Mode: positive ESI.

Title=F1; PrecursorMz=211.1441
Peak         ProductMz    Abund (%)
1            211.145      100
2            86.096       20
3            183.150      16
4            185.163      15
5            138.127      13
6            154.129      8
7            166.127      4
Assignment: Fragments with one fitting formula: 138.127 C9H16N+, 86.096 C5H12N+. Commonly read as 86.096 (leucine or isoleucine immonium), though other structures fit. Formula: undetermined. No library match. RT = 422 s

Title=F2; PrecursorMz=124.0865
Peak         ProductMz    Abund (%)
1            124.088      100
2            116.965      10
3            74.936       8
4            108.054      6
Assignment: Ion formula probably C6H10N3+. RT = 425 s

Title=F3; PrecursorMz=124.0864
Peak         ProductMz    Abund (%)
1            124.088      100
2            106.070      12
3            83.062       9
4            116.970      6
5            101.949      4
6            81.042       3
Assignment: Ion formula probably C6H10N3+. RT = 440 s

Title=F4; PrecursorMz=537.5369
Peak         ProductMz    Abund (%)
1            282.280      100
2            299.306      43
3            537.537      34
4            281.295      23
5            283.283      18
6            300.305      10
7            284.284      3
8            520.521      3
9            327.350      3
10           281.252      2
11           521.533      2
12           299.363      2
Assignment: Tentatively N-[2-(hexadecanoylamino)ethyl]hexadecanamide, CCCCCCCCCCCCCCCC(=O)NCCNC(=O)CCCCCCCCCCCCCCC or a related isomer (C34H68N2O2, [M+H]+). RT = 449 s.
Candidates for C34H68N2O2 [M+H]+, with the chance of each: 0.66 N-[2-(hexadecanoylamino)ethyl]hexadecanamide, CCCCCCCCCCCCCCCC(=O)NCCNC(=O)CCCCCCCCCCCCCCC; 0.34 something else
Assigned peaks: m/z 281.295 C18H37N2+; m/z 282.280 C18H36NO+; m/z 299.306 C18H39N2O+; m/z 537.537 C34H69N2O2+ (precursor)

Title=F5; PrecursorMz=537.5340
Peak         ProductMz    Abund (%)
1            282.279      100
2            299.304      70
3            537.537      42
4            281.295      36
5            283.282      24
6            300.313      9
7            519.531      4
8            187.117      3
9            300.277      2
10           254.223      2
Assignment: Tentatively N-[2-(hexadecanoylamino)ethyl]hexadecanamide, CCCCCCCCCCCCCCCC(=O)NCCNC(=O)CCCCCCCCCCCCCCC or a related isomer (C34H68N2O2, [M+H]+). Class: Fatty Acyls. RT = 449 s.
Candidates for C34H68N2O2 [M+H]+, with the chance of each: 0.66 N-[2-(hexadecanoylamino)ethyl]hexadecanamide, CCCCCCCCCCCCCCCC(=O)NCCNC(=O)CCCCCCCCCCCCCCC; 0.34 something else
Assigned peaks: m/z 281.295 C18H37N2+; m/z 282.279 C18H36NO+; m/z 299.304 C18H39N2O+; m/z 537.537 C34H69N2O2+ (precursor)

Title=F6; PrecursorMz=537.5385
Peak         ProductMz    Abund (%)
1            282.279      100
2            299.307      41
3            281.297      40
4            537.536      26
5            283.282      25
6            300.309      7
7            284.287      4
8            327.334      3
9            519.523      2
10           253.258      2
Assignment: The ion is C34H69N2O2+. A better scan would help confirm this. RT = 451 s

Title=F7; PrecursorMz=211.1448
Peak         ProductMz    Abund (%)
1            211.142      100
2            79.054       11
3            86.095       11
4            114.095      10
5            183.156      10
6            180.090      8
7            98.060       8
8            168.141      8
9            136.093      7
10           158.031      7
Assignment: Likely formula C11H18N2O2 ([M+H]+, ion C11H19N2O2+). RT = 453 s

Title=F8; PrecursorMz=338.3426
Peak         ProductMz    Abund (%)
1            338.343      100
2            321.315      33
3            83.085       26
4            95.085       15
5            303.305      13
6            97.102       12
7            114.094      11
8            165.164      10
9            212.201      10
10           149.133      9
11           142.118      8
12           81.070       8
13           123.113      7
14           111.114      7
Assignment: Likely the lipid FA 22:1 amide (C22H43NO, [M+H]+). RT = 466 s.
Assigned peaks: m/z 81.070 C6H9+; m/z 83.085 C6H11+; m/z 95.085 C7H11+; m/z 97.102 C7H13+; m/z 149.133 C11H17+ (C11H27NO lost); m/z 165.164 C12H21+ (C10H23NO lost); m/z 212.201 C13H26NO+ (C9H18 lost); m/z 303.305 C22H39+ (H2O + NH3 lost); m/z 321.315 C22H41O+ (NH3 lost); m/z 338.343 C22H44NO+ (precursor)

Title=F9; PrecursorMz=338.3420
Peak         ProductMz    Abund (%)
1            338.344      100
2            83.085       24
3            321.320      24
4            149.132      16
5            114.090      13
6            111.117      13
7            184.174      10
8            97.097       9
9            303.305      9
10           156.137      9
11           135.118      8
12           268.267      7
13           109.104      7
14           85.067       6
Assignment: Neutral losses: H2O + NH3 to 303.305. Fragments with one fitting formula: 111.117 C8H15+, 83.085 C6H11+. Formula: undetermined. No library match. RT = 466 s

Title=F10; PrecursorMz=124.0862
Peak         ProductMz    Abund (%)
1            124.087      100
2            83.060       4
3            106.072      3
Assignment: The ion is C6H10N3+. A better scan would help confirm this. RT = 473 s.
Assigned peaks: m/z 83.060 C4H7N2+ (C2H3N lost); m/z 124.087 C6H10N3+ (precursor)

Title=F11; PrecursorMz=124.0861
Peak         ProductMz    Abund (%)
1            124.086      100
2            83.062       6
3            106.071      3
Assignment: The ion is C6H10N3+. A better scan would help confirm this. RT = 481 s

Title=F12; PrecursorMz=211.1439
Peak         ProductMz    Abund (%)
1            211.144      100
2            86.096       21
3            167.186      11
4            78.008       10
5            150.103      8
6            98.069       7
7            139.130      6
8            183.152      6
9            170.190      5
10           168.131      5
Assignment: Likely formula C11H18N2O2 ([M+H]+, ion C11H19N2O2+). RT = 484 s

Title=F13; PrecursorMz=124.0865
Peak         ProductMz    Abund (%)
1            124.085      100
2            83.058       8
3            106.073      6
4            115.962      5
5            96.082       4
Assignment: Ion formula probably C6H10N3+. RT = 484 s

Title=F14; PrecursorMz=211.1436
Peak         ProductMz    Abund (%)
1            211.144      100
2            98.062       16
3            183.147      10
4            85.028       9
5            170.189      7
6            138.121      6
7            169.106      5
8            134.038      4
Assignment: Ion formula probably C11H19N2O2+. RT = 485 s

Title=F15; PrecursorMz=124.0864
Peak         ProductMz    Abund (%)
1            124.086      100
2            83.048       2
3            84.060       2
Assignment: Likely formula C6H9N3 ([M+H]+, ion C6H10N3+). A better scan would help confirm this. RT = 498 s.
Candidates for C6H9N3 [M+H]+, with the chance of each: 0.12 N-(1H-imidazol-2-yl)propan-2-imine, CC(C)=Nc1ncc[nH]1; 0.04 1-prop-1-en-2-ylimidazol-2-amine, C=C(C)n1ccnc1N; 0.03 2-methyl-2,3-dihydro-1H-imidazo[1,2-b]pyrazole, CC1Cn2nccc2N1; 0.81 something else

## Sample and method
Study organism: Homo sapiens
MS platform: maXis
Run details: strain: Escherichia coli MS 110-3; medium: reinforced clostridial medium; material: culture supernatant; setting: aerobic; method: C18 reverse phase, positive ESI, maXis Impact HD; extract: SPE, 100% methanol elution
Data set: HMP cultures full set
Repository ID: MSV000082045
